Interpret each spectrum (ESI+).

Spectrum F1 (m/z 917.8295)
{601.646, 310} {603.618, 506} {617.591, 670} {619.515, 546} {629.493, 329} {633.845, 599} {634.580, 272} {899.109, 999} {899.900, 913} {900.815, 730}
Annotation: Tentative composition C57H109N2O6+. This ion alone may not settle the call. It comes off at 28.2 min.

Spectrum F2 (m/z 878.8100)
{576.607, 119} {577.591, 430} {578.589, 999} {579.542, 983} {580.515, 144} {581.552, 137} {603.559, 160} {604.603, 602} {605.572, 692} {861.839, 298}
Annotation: Tentative composition C55H106NO6+. What was isolated is the M+2 isotope of that ion. It comes off at 28.3 min.

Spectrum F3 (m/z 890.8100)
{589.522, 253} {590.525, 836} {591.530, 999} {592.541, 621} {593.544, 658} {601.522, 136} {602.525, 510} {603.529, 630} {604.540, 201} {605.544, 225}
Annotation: Tentative composition C56H106NO6+. What was isolated is the M+2 isotope of that ion. It comes off at 28.0 min.

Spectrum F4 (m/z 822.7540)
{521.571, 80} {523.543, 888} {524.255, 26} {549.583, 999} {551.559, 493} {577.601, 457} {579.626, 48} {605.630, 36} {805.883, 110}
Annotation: Composition C51H100NO6+; not identified further. A better scan would help confirm this. It comes off at 27.8 min.

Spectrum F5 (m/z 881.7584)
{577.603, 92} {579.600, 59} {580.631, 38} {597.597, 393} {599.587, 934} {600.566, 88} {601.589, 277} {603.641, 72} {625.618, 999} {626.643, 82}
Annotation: Composition C55H102NaO6+; not identified further. A better scan would help confirm this. It comes off at 28.3 min.

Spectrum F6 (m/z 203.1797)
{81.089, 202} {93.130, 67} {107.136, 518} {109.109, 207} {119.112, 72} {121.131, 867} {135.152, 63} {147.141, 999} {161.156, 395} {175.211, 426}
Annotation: Tentative composition C15H23+. A better scan would help confirm this. Much of the strong signal is not assigned to this ion. It comes off at 28.6 min.

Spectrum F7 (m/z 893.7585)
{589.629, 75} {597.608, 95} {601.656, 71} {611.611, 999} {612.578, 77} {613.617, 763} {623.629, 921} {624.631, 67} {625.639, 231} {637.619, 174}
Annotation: Likely formula C56H102O6 ([M+Na]+, ion C56H102NaO6+). A better scan would help confirm this. It comes off at 28.0 min.
Peak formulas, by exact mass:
613.617 C39H81O4+
611.611 C41H80NaO+
589.629 C41H81O+

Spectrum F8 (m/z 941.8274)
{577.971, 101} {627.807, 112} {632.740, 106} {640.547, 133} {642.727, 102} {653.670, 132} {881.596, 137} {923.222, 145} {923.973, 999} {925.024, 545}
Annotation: Tentative composition C59H109N2O6+. This ion alone may not settle the call. It comes off at 27.8 min.

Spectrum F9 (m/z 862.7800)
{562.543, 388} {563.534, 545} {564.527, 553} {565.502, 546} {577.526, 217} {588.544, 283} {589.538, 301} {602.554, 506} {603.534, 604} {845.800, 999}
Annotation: Composition C54H102NO6+; not identified further. What was isolated is the M+2 isotope of that ion. It comes off at 27.5 min.

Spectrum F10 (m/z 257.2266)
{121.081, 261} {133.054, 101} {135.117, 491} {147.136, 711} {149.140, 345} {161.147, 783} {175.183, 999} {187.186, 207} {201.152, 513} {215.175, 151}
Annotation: Composition C19H29+; not identified further. A better scan would help confirm this. Much of the strong signal is not assigned to this ion. It comes off at 28.6 min.

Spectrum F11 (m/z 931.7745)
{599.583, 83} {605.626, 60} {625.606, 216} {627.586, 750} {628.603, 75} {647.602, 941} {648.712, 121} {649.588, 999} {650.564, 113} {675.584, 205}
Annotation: Composition C59H104NaO6+; not identified further. A better scan would help confirm this. It comes off at 28.1 min.
Peak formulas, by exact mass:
647.602 C42H79O4+
605.626 C41H81O2+

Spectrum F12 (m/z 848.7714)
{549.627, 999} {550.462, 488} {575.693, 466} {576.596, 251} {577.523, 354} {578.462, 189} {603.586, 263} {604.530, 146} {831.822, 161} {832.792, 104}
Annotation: Tentative composition C53H102NO6+. It comes off at 27.6 min.

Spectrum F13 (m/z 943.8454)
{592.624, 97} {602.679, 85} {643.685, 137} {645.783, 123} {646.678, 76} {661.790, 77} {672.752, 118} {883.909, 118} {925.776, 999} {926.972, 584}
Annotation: Tentative composition C59H111N2O6+. This ion alone may not settle the call. It comes off at 28.2 min.

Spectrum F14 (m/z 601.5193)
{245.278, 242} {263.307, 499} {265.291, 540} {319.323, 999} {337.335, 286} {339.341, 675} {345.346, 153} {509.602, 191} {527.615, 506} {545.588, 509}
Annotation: Tentative composition C39H69O4+. A better scan would help confirm this. It comes off at 27.9 min.

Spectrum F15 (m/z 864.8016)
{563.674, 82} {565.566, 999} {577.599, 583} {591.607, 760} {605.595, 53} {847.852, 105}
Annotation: Tentative composition C54H106NO6+. A better scan would help confirm this. It comes off at 28.4 min.

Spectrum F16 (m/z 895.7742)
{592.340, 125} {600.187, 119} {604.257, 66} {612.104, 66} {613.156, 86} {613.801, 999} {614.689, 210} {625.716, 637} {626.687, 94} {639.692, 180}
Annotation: Composition C56H104NaO6+; not identified further. A better scan would help confirm this. It comes off at 28.4 min.

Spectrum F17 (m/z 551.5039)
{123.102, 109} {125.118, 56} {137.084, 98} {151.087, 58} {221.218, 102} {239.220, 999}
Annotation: Composition C35H67O4+; not identified further. A better scan would help confirm this. It comes off at 28.2 min.

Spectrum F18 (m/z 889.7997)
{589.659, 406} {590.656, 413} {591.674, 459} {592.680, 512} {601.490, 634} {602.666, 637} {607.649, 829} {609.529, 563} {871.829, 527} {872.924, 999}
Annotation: Composition C55H105N2O6+; not identified further. This ion alone may not settle the call. It comes off at 27.8 min.

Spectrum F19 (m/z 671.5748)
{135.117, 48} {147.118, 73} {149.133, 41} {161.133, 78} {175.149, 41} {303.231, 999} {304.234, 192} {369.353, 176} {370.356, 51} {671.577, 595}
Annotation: A weak lead: CE 18:2, C45H76O2, [M+Na]+. It comes off at 28.5 min.
Peak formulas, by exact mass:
671.577 precursor
369.353 C27H45+
303.231 C18H32NaO2+
175.149 C13H19+
161.133 C12H17+
149.133 C11H17+
147.118 C11H15+
135.117 C10H15+

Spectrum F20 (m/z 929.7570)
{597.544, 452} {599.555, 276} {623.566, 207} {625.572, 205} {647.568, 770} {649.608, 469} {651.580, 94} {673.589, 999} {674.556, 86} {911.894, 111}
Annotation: Tentative composition C59H102NaO6+. It comes off at 27.5 min.
Peak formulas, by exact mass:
673.589 C45H78NaO2+
597.544 C44H69+

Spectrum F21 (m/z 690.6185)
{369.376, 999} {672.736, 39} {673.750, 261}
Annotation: Tentative composition C47H80NO2+. A better scan would help confirm this. It comes off at 28.2 min.

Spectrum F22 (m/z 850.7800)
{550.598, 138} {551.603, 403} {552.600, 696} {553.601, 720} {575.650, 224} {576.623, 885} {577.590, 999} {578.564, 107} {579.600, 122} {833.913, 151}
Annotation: Tentative composition C53H102NO6+. What was isolated is the M+2 isotope of that ion. It comes off at 27.8 min.

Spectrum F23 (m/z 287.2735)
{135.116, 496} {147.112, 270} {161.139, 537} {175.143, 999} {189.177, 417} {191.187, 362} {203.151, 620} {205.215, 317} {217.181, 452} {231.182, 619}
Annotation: Composition C21H35+; not identified further. A better scan would help confirm this. Much of the strong signal is not assigned to this ion. It comes off at 28.6 min.

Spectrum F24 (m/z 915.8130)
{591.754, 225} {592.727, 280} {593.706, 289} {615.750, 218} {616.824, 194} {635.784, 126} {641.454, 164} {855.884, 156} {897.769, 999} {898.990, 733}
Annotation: Tentative composition C57H107N2O6+. This ion alone may not settle the call. It comes off at 27.7 min.

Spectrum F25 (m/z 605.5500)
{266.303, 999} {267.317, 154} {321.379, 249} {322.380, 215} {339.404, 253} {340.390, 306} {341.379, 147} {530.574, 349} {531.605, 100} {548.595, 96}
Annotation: Composition C39H73O4+; not identified further. A better scan would help confirm this. It comes off at 28.2 min.

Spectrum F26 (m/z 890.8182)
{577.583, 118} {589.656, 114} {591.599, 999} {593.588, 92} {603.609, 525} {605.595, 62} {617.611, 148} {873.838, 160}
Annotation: Tentative composition C56H108NO6+. It comes off at 28.5 min.
Peak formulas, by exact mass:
603.609 C41H79O2+
593.588 C39H77O3+

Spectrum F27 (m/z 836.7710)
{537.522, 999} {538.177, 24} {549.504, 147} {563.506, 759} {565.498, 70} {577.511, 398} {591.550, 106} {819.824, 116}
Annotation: Tentative composition C52H102NO6+. It comes off at 27.8 min.

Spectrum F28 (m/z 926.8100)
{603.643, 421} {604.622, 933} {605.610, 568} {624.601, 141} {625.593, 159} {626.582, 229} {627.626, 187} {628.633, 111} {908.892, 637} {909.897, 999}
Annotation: Tentative composition C59H106NO6+. What was isolated is the M+2 isotope of that ion. It comes off at 27.7 min.

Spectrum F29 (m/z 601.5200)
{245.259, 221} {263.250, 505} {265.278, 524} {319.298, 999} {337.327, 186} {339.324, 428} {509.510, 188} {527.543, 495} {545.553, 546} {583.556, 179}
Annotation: Tentative composition C39H69O4+. A better scan would help confirm this. It comes off at 28.3 min.

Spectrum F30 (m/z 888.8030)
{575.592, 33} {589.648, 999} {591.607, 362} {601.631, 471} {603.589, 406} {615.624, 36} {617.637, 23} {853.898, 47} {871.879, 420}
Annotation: Tentative composition C56H106NO6+. It comes off at 27.9 min.

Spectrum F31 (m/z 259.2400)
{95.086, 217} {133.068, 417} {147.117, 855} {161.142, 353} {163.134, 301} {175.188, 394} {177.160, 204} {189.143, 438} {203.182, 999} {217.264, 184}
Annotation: Low-mass fragments fit 95.086 C7H11+. It comes off at 28.6 min.

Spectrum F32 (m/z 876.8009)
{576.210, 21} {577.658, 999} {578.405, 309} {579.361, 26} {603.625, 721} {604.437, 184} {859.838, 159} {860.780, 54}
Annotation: Composition C55H106NO6+; not identified further. A better scan would help confirm this. It comes off at 28.1 min.

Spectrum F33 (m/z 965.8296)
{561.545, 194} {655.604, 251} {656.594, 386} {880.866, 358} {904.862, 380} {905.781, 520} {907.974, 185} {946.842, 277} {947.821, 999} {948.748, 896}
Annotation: Tentative composition C61H109N2O6+. This ion alone may not settle the call. It comes off at 27.6 min.

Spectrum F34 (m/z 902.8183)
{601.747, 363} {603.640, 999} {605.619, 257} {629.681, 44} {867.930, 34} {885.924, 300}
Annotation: Composition C57H108NO6+; not identified further. A better scan would help confirm this. It comes off at 28.3 min.

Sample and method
Mass spectrometer: LTQ Velos ETD
Method: LC-MS/MS lipidomics positive mode
Run type: pooled QC
Data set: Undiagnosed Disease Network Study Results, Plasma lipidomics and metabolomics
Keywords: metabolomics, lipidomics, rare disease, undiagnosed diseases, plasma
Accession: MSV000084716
